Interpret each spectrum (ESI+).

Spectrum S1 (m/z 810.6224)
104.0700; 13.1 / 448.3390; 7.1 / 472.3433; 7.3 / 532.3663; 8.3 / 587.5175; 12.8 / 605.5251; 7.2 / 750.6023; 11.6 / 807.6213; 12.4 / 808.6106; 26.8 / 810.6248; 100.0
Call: Losses from the precursor: C2H4O2 to 750.6023. No formula scored well. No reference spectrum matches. Eluted at 689 s.

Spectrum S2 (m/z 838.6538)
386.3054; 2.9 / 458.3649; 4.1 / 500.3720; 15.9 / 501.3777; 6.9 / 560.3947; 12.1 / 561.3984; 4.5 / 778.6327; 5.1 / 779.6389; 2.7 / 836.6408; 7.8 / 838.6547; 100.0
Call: Losses from the precursor: C2H4O2 to 778.6327. No formula scored well. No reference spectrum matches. Eluted at 688 s.

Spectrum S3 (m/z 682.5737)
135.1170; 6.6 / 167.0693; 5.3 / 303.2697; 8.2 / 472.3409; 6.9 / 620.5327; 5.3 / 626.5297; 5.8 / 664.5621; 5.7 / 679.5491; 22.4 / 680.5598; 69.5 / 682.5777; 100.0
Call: No formula scored well. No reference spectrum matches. Eluted at 687 s.

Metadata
Source given for the study: food metagenome
Acquired on: maXis
Method: dilution 1x
Material: avocado
Data set: GFOP - subsets - Qemistree
Repository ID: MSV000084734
